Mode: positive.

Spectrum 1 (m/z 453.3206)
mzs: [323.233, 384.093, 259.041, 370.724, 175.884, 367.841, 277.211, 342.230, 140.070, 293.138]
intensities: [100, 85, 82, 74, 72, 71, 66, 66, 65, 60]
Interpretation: Best ion formula, uncertain: C26H45O6+. This ion alone may not settle the call. Some main peaks are unassigned, so the spectrum may be mixed. It comes off at 320 s.

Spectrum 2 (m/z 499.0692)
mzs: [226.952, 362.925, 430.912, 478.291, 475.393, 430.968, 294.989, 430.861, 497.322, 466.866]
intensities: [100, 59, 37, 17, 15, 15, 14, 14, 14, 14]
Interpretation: Reads as inorganic or metal-containing ion. Estimated probability 0.65. It comes off at 560 s.

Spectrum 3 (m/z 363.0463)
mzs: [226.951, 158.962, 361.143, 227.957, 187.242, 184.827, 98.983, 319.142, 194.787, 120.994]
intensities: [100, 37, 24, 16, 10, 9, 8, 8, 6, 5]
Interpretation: Reads as inorganic or metal-containing ion. Estimated probability 0.80. It comes off at 579 s.

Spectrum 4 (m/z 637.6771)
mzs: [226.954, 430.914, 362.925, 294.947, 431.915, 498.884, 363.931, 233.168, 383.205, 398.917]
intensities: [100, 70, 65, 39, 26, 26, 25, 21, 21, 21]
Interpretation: Reads as inorganic or metal-containing ion. Estimated probability 0.65. It comes off at 584 s.

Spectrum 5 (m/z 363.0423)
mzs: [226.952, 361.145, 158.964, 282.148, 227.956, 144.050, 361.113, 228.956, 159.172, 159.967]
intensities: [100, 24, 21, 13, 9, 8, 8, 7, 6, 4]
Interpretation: Reads as inorganic or metal-containing ion. Estimated probability 0.80. It comes off at 591 s.

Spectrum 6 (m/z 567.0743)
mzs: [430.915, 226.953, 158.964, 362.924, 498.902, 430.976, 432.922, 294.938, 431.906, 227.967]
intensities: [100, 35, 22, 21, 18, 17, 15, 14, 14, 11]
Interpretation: Reads as inorganic or metal-containing ion. Estimated probability 0.65. It comes off at 600 s.

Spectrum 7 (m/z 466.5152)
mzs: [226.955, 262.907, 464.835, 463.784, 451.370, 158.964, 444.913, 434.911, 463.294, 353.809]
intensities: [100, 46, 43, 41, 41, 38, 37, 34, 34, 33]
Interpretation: Reads as inorganic or metal-containing ion. Estimated probability 0.65. It comes off at 606 s.

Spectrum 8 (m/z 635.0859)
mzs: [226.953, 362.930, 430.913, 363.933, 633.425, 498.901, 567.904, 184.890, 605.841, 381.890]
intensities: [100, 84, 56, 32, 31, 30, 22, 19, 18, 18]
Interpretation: Reads as inorganic or metal-containing ion. Estimated probability 0.65. It comes off at 608 s.

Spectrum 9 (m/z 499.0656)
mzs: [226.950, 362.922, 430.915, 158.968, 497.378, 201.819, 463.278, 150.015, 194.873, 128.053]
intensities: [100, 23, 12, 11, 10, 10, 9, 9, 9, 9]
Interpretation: Reads as inorganic or metal-containing ion. Estimated probability 0.65. It comes off at 608 s.

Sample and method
Source given for the study: Homo sapiens
Acquired on: maXis
Study design: Skin swabs from many body sites of two healthy volunteers were analysed by LC-MS/MS to map the molecular composition of the skin surface in 3D. Beauty products used by the subjects and blanks are also included.
Project: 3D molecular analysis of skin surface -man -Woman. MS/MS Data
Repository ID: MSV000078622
